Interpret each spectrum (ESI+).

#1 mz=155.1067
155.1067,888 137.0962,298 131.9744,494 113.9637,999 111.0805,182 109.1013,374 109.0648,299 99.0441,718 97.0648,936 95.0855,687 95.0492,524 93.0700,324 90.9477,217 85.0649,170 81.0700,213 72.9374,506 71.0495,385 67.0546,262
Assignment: The ion is C9H15O2+. Possibly formed in the source. It comes off at 1.4 min.

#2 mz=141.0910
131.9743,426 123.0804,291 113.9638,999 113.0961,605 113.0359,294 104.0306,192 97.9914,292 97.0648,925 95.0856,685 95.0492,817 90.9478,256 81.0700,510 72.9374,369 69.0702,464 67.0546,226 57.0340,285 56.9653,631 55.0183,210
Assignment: The ion is C8H13O2+. Possibly formed in the source. It comes off at 1.5 min.

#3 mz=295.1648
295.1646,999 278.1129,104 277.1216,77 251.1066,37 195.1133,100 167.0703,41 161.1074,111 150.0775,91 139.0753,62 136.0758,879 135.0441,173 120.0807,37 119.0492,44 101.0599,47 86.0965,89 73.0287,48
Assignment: [M+H]+ of C15H22N2O4; probably H-Tyr-Leu-OH, CC(C)CC(NC(=O)C(N)Cc1ccc(O)cc1)C(=O)O or a near isomer. Likely class: Carboxylic acids and derivatives. It comes off at 1.5 min.
Ranked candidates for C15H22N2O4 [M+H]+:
H-Tyr-Leu-OH, CC(C)CC(NC(=O)C(N)Cc1ccc(O)cc1)C(=O)O (0.29)
H-Tyr-Ile-OH, CCC(C)C(NC(=O)C(N)Cc1ccc(O)cc1)C(=O)O (0.16)
not listed (0.55)

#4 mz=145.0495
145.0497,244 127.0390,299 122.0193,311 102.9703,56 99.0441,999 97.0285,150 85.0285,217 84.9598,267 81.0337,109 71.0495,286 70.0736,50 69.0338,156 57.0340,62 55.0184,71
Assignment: Ion formula probably C6H9O4+. It comes off at 1.6 min.

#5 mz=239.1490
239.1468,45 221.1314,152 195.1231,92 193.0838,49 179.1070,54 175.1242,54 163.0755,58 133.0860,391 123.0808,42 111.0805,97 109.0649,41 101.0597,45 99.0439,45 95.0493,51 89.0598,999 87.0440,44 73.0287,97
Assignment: C10H23O6+; most likely C10H22O6 as [M+H]+. No structure assigned. It comes off at 1.7 min.
Ranked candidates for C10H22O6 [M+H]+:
pentaethylene glycol, OCCOCCOCCOCCOCCO (0.42)
not listed (0.58)

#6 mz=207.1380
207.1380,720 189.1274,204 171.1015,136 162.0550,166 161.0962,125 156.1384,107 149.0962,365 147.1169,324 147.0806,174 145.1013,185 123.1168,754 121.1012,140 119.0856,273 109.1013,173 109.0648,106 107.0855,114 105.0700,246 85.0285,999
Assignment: C13H19O2+; most likely C13H18O2 as [M+H]+. No structure assigned. It comes off at 1.7 min.

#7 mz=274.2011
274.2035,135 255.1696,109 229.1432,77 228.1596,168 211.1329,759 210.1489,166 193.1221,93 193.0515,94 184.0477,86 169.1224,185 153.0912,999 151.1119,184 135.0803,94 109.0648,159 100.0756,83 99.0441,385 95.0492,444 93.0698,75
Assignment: C14H28NO4+; most likely C14H24O4 as [M+NH4]+. No structure assigned. It comes off at 1.7 min.

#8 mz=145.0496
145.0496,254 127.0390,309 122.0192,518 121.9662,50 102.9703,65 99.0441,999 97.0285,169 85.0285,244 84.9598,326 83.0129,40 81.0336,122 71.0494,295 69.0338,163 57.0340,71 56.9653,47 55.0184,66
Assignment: Ion formula probably C6H9O4+. It comes off at 1.8 min.

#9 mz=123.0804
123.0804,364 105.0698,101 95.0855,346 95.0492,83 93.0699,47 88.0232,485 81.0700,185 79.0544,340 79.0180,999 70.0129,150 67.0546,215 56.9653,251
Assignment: C8H11O+; most likely C8H10O as [M+H]+. No structure assigned. It comes off at 1.8 min.

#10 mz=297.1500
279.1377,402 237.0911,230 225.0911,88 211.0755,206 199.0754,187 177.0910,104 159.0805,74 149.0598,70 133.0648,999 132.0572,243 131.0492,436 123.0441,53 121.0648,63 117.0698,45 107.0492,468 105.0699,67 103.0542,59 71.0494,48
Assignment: C19H21O3+; most likely C19H20O3 as [M+H]+. No structure assigned. It comes off at 1.9 min.

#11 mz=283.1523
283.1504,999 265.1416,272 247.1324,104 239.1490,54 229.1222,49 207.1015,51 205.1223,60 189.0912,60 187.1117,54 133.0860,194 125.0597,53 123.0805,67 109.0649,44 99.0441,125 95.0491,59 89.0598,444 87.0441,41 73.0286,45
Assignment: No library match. No formula scored well. Neutral losses: H2O to 265.1416, 2 H2O to 247.1324, 3 H2O to 229.1222. Low-mass fragments fit 89.0598 C4H9O2+, 87.0441 C4H7O2+, 73.0286 C3H5O2+. Often a marker: 89.0598 (polyethylene glycol unit); isomers are possible. It comes off at 1.9 min.

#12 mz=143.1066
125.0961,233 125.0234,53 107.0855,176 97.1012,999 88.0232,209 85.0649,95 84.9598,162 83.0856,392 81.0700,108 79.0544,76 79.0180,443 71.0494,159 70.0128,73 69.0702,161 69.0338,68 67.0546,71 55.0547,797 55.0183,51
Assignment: C8H15O2+; most likely C8H14O2 as [M+H]+. No structure assigned. It comes off at 2.0 min.

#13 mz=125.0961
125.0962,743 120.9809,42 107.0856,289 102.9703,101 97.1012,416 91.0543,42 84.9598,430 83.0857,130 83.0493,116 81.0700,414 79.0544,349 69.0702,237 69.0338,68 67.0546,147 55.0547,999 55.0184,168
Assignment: C8H13O+; most likely C8H12O as [M+H]+. No structure assigned. It comes off at 2.1 min.

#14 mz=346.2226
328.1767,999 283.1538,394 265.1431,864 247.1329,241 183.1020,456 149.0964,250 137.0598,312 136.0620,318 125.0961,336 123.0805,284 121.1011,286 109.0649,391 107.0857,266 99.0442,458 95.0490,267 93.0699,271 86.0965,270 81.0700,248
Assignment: The ion is C17H32NO6+. It comes off at 2.1 min.

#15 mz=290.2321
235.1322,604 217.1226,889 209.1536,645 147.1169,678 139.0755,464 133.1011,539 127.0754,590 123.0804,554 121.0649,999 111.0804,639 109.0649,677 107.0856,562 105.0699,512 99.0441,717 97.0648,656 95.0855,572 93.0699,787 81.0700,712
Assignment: C15H32NO4+; most likely C15H28O4 as [M+NH4]+. No structure assigned. A better scan would help confirm this. It comes off at 2.1 min.

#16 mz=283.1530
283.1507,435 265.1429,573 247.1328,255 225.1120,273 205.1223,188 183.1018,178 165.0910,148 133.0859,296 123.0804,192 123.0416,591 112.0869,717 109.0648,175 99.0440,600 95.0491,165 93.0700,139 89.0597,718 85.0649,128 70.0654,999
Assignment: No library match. No formula scored well. Neutral losses: H2O to 265.1429, 2 H2O to 247.1328. Low-mass fragments fit 93.0700 C7H9+, 89.0597 C4H9O2+, 70.0654 C4H8N+. Often a marker: 89.0597 (polyethylene glycol unit), 70.0654 (proline immonium); isomers are possible. It comes off at 2.1 min.

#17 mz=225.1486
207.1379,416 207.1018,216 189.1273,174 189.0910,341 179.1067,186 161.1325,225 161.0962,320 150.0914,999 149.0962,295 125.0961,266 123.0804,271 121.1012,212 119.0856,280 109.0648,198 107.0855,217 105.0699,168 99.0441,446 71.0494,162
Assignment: C13H21O3+; most likely C13H20O3 as [M+H]+. No structure assigned. It comes off at 2.1 min.

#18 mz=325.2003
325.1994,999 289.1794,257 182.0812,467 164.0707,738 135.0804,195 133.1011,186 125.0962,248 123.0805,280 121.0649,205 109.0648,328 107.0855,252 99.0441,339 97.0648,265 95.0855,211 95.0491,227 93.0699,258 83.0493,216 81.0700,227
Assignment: Ion formula probably C18H29O5+. It comes off at 2.2 min.

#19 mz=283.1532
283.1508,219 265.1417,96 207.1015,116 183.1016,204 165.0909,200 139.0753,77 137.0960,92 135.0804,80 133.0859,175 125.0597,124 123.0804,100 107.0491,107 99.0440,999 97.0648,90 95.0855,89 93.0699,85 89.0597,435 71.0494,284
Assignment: The ion is C15H23O5+. A better scan would help confirm this. It comes off at 2.3 min.

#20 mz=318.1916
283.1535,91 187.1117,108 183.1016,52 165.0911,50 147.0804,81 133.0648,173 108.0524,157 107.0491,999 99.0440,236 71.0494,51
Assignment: C15H28NO6+; most likely C15H24O6 as [M+NH4]+. No structure assigned. A better scan would help confirm this. It comes off at 2.3 min.

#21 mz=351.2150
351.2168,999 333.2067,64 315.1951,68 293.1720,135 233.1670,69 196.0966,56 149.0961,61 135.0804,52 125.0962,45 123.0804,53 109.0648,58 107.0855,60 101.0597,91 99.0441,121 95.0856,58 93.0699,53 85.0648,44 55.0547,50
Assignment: The ion is C20H31O5+. A better scan would help confirm this. It comes off at 2.4 min.

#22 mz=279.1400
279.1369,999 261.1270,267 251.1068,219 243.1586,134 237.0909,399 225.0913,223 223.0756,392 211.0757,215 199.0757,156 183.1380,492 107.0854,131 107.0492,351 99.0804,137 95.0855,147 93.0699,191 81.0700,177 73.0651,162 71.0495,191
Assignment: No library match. No formula scored well. Low-mass fragments fit 107.0854 C8H11+, 95.0855 C7H11+, 93.0699 C7H9+, 81.0700 C6H9+, 73.0651 C4H9O+, 71.0495 C4H7O+. It comes off at 2.4 min.

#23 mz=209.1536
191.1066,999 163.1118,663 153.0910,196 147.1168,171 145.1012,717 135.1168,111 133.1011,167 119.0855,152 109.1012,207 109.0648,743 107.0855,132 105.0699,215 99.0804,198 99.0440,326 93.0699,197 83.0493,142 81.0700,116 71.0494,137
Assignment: C13H21O2+; most likely C13H20O2 as [M+H]+. No structure assigned. It comes off at 2.6 min.

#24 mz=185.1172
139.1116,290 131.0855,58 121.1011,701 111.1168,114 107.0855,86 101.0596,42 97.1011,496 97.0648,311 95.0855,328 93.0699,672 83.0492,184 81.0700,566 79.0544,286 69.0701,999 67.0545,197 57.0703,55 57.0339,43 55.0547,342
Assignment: C10H17O3+; most likely C10H16O3 as [M+H]+. No structure assigned. It comes off at 2.6 min.
Ranked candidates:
Sebacic acid, O=C(O)CCCCCCCCC(=O)O as [M+H-H2O]+ (0.18)
oxacycloundecane-2,11-dione, O=C1CCCCCCCCC(=O)O1 as [M+H]+ (0.03)
not listed (0.79)

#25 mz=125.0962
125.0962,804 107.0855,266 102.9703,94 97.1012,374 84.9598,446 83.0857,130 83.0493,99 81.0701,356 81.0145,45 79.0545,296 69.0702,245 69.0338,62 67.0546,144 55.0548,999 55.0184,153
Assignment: C8H13O+; most likely C8H12O as [M+H]+. No structure assigned. It comes off at 2.7 min.

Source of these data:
Source given for the study: environmental samples
Instrument: Q Exactive
Preparation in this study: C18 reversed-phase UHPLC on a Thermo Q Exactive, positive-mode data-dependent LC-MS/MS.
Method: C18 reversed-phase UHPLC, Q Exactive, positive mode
Title: EMP 500 Metabolomics
Keywords: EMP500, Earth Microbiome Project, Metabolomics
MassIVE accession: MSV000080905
